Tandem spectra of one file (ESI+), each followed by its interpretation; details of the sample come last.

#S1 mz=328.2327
strong (>30%): 283.1750 [C12H27O7+] 328.2341 [C14H34NO7+ (precursor)]
medium (5-30%): 133.0845 [C6H13O3+] 177.1114 [C8H17O4+] 284.1747
weak (<5%): 89.0567 109.1029 195.1277 195.1477 239.1467 282.0249 283.2640 284.2669 292.0555 310.1838 311.1327 311.1917 326.1954
ID: [M+NH4]+ of C14H30O7; best candidate, uncertain: CCOCCOCCOCCOCCOCCOCCO. Class: Organooxygen compounds. This scan alone may not settle the call. (p = 0.57). tR 130 s.
Possible structures for C14H30O7 [M+NH4]+ (probability): CCOCCOCCOCCOCCOCCOCCO, p=0.57; none of these, p=0.43

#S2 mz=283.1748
strong (>30%): 133.0853 [C6H13O3+] 177.1104 [C8H17O4+] 283.1754 [C12H27O7+ (precursor)]
medium (5-30%): 89.0609 [C4H9O2+] 141.1614 195.1185 239.1443 247.0086
weak (<5%): 97.0992 [C7H13+] 103.0382 [C4H7O3+] 130.0862 133.1067 134.0913 178.1256 195.1565 204.0530 204.1243 251.1499 [C11H23O6+]
ID: Ion C12H27O7+, likely [M+H]+ of C12H26O7; structure open. This scan alone may not settle the call. (p = 0.81). tR 130 s.
Possible structures for C12H26O7 [M+H]+ (probability): Hexaethylene glycol, OCCOCCOCCOCCOCCOCCO, p=0.36; none of these, p=0.64

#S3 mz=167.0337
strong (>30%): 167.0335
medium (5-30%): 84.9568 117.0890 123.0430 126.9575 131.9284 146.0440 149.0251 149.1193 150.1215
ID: Ion C8H7O4+, likely [M+H]+ of C8H6O4; structure open. tR 130 s.

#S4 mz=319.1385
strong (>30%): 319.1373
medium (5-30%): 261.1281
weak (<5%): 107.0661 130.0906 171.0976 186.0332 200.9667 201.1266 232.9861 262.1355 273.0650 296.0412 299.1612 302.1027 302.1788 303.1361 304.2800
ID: Ion formula C12H24NaO8+; adduct and structure open. Another ion of the same compound would help confirm this. tR 131 s.

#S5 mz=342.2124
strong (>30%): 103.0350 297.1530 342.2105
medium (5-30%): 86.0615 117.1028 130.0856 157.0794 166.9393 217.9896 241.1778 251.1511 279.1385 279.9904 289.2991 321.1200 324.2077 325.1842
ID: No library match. Formula: undetermined. Precursor loses NH3 to 325.1842, C2H7N to 297.1530, C3H9NO2 to 251.1511. Small ions: 117.1028 C5H13N2O+, 86.0615 C4H8NO+. tR 132 s.

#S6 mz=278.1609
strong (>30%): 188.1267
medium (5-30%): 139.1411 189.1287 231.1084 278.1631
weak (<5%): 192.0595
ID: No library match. Candidate ion formulas, none certain: C12H24NO6+ (59% of fragment height). tR 134 s.

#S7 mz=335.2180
strong (>30%): 75.0905 [C3H11N2+] 130.0852 [C6H12NO2+] 187.1420 [C9H19N2O2+] 205.1547 [C9H21N2O3+] 206.1553 [C13H20NO+] 317.2073 [C15H29N2O5+] 335.2187 [C15H31N2O6+ (precursor)]
medium (5-30%): 151.0993 170.1204 188.0583 188.1282 [C9H18NO3+] 197.0949 244.1062 293.2300 299.1943 [C15H27N2O4+] 317.3002 318.2138 319.3050
ID: [M+H]+ of C15H30N2O6; best candidate, uncertain: CC(C)(CO)C(O)C(=O)NCCCNC(=O)C(O)C(C)(C)CO. (p = 0.63). tR 140 s.
Possible structures for C15H30N2O6 [M+H]+ (probability): CC(C)(CO)C(O)C(=O)NCCCNC(=O)C(O)C(C)(C)CO, p=0.63; CC(C)(CO)CC(=O)NCC(O)CNC(=O)C(O)C(C)(C)CO, p=0.06; none of these, p=0.31

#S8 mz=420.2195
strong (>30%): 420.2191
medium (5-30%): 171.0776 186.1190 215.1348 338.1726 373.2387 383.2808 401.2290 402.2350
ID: Tentative composition C17H35NNaO9+. Another ion of the same compound would help confirm this. tR 141 s.

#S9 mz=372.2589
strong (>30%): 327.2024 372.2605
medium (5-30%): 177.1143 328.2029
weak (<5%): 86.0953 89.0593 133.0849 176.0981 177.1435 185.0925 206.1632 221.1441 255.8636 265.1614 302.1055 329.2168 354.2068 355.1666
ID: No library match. Formula: undetermined. Precursor loses C2H7N to 327.2024. Small ions: 89.0593 C4H9O2+. tR 141 s.

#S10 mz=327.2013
strong (>30%): 133.0846 [C6H13O3+] 327.2028 [C14H31O8+ (precursor)]
medium (5-30%): 89.0597 [C4H9O2+] 89.0902 177.1116 [C8H17O4+] 178.1311 221.1361 [C10H21O5+] 284.1854 325.2653
weak (<5%): 90.0657 130.0889 133.1609 248.2346 265.0760 267.1291 283.1687 293.2737 304.1548
ID: [M+H]+ of C14H30O8; best candidate, uncertain: heptaethylene glycol, OCCOCCOCCOCCOCCOCCOCCO. Class: Organooxygen compounds. This scan alone may not settle the call. (p = 0.66). tR 141 s.
Possible structures for C14H30O8 [M+H]+ (probability): heptaethylene glycol, OCCOCCOCCOCCOCCOCCOCCO, p=0.66; none of these, p=0.34

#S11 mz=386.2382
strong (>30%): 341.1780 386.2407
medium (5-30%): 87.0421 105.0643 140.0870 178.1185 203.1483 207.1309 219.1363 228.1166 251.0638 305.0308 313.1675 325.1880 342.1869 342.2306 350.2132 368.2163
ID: Tentative composition C20H33N3NaO3+. This scan alone may not settle the call. tR 143 s.

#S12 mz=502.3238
strong (>30%): 502.3225 [C23H44N5O7+ (precursor)]
medium (5-30%): 119.0836 [C9H11+] 125.0583 142.0949 175.1078 [C7H15N2O3+] 189.1255 194.1076 251.1518 264.1805 290.1544 297.1308 [C15H21O6+] 308.2087 325.1900 341.1975 [C18H29O6+] 343.1842 [C16H27N2O6+] 368.2792 460.2536 498.2952
ID: Tentative composition C23H44N5O7+. The call may need more than this one scan. (p = 0.53). tR 143 s.

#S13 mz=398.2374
strong (>30%): 248.1503 [C11H22NO5+] 398.2371 [C17H36NO9+ (precursor)]
medium (5-30%): 128.0709 [C6H10NO2+] 141.0219 160.0958 [C7H14NO3+] 161.1017 166.0484 [C8H8NO3+] 176.1265 [C8H18NO3+] 177.1090 204.1234 [C9H18NO4+] 220.1540 [C10H22NO4+] 249.1572 292.1776 [C13H26NO6+] 293.1815 327.1807 [C17H27O6+] 336.2144 370.2451 [C16H36NO8+] 380.2371
ID: Ion C17H36NO9+, likely [M+H]+ of C17H35NO9; structure open. This scan alone may not settle the call. (p = 0.86). tR 144 s.
Possible structures for C17H35NO9 [M+H]+ (probability): O=CN(CCOCCOCCOCCO)CCOCCOCCOCCO (in silico), p=0.10; none of these, p=0.90

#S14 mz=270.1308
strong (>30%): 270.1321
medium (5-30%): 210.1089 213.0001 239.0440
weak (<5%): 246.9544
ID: Ion formula C11H21NNaO5+; adduct and structure open. Another ion of the same compound would help confirm this. tR 145 s.

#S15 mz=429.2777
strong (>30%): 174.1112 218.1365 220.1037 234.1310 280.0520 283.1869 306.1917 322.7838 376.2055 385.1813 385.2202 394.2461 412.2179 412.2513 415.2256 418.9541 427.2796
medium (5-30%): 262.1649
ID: Tentative composition C18H41N2O9+. Another ion of the same compound would help confirm this. tR 146 s.

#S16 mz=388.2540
strong (>30%): 371.2280 [C16H35O9+] 388.2524 [C16H38NO9+ (precursor)]
medium (5-30%): 133.0858 [C6H13O3+ from *CCOCCOCCO] 177.1113 [C8H17O4+ from *CCOCCOCCOCCO] 372.2324
weak (<5%): 89.0595 221.1397 265.1628 373.2392 386.2333
ID: [M+NH4]+ of C16H34O9, probably Octaethylene glycol, OCCOCCOCCOCCOCCOCCOCCOCCO. Class: Organooxygen compounds. (p = 0.89). tR 147 s.
Possible structures for C16H34O9 [M+NH4]+ (probability): Octaethylene glycol, OCCOCCOCCOCCOCCOCCOCCOCCO, p=0.89; none of these, p=0.11

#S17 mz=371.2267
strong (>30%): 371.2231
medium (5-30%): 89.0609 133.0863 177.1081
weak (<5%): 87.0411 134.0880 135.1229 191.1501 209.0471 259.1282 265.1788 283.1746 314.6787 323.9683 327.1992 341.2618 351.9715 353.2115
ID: Ion formula C16H35O9+; adduct and structure open. tR 147 s.

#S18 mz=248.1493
strong (>30%): 188.1299 [C9H18NO3+] 248.1499 [C11H22NO5+ (precursor)]
medium (5-30%): 101.0603 [C5H9O2+] 170.1179 [C9H16NO2+] 171.1137 189.1317 189.1611 190.1444 [C9H20NO3+] 206.1345 207.1500 212.1336
weak (<5%): 152.0965 153.0075 161.1022 229.1180 230.1265 231.2251 238.1320
ID: Ion C11H22NO5+, likely [M+H]+ of C11H21NO5; structure open. This scan alone may not settle the call. (p = 0.72). tR 147 s.

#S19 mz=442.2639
strong (>30%): 204.1212 [C9H18NO4+] 248.1501 [C11H22NO5+] 292.1740 [C13H26NO6+] 442.2654 [C19H40NO10+ (precursor)]
medium (5-30%): 143.1181 160.0963 [C7H14NO3+] 205.1241 249.1578 264.1802 [C12H26NO5+] 279.1477 308.2122 336.2016 [C15H30NO7+] 337.2133 380.2255 [C17H34NO8+] 398.2417 [C17H36NO9+] 414.2682 [C18H40NO9+]
weak (<5%): 144.0602 220.1525 [C10H22NO4+]
ID: Ion C19H40NO10+, likely [M+H]+ of C19H39NO10; structure open. This scan alone may not settle the call. (p = 0.77). tR 151 s.
Possible structures for C19H39NO10 [M+H]+ (probability): O=CN(CCOCCOCCOCCO)CCOCCOCCOCCOCCO (in silico), p=0.13; none of these, p=0.87

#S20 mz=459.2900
strong (>30%): 442.2660 [C19H40NO10+]
medium (5-30%): 133.0862 [C6H13O3+] 204.1184 228.1182 248.1496 [C11H22NO5+] 249.1495 [C15H21O3+] 292.1786 336.2072 350.2141 [C16H32NO7+] 412.2518 [C18H38NO9+] 414.2709 [C18H40NO9+] 415.2474 415.3150 416.2507 [C17H38NO10+] 417.9371 429.2740 443.2663 445.5118
ID: Tentative composition C19H43N2O10+. Another ion of the same compound would help confirm this. (p = 0.67). tR 152 s.

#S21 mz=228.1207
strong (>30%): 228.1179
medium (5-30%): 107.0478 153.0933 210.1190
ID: Ion formula C9H19NNaO4+; adduct and structure open. Another ion of the same compound would help confirm this. tR 153 s.

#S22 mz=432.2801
strong (>30%): 415.2546 [C18H39O10+] 432.2812 [C18H42NO10+ (precursor)]
medium (5-30%): 89.0591 [C4H9O2+ from *CCOCCO] 133.0861 [C6H13O3+ from *CCOCCOCCO] 177.1127 [C8H17O4+ from *CCOCCOCCOCCO] 416.2557
weak (<5%): 134.0888 178.1187 221.1366 223.1474 228.1223 [C11H18NO4+] 265.1622 309.1921 327.1995 353.2165 371.2307 417.2581 430.2351
ID: [M+NH4]+ of C18H38O10, probably Nonaethylene glycol, OCCOCCOCCOCCOCCOCCOCCOCCOCCO. Class: Organooxygen compounds. (p = 0.87). tR 154 s.
Possible structures for C18H38O10 [M+NH4]+ (probability): Nonaethylene glycol, OCCOCCOCCOCCOCCOCCOCCOCCOCCO, p=0.87; none of these, p=0.13

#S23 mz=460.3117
strong (>30%): 415.2541 [C18H39O10+] 460.3122 [C20H46NO10+ (precursor)]
medium (5-30%): 133.0831 416.2568
weak (<5%): 89.0586 [C4H9O2+] 155.1548 177.1119 [C8H17O4+] 212.0975 221.1416 228.1826 262.1620 292.1740 331.1261 371.2513 414.2634 417.2582 442.2773 443.2754
ID: Tentative composition C20H46NO10+. The call may need more than this one scan. (p = 0.61). tR 154 s.

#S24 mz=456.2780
strong (>30%): 218.1395 [C10H20NO4+] 262.1625 [C12H24NO5+] 306.1894 [C14H28NO6+] 350.2179 [C16H32NO7+] 456.2773 [C20H42NO10+ (precursor)]
medium (5-30%): 174.1183 213.1324 228.1272 245.0425 263.1681 306.2343 307.1909 344.1558 [C12H26NO10+] 394.2452 [C18H36NO8+] 415.2547 [C18H39O10+] 438.2755 442.2619 [C19H40NO10+] 454.2393
ID: Tentative composition C20H42NO10+. Another ion of the same compound would help confirm this. (p = 0.80). tR 156 s.

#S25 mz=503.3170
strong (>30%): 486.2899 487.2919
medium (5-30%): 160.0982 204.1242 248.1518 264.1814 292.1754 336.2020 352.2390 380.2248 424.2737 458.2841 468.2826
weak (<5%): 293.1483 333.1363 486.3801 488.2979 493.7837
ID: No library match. Candidate ion formulas, none certain: C27H43N4O5+ (88% of fragment height). Precursor loses NH3 to 486.2899. tR 158 s.

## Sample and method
Organism: Homo sapiens
Acquired on: maXis
Preparation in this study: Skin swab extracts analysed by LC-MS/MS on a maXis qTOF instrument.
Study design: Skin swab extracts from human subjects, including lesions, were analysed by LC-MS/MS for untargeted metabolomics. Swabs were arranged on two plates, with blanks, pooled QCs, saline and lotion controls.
Material: skin swab extract
Study: skin swabs
Accession: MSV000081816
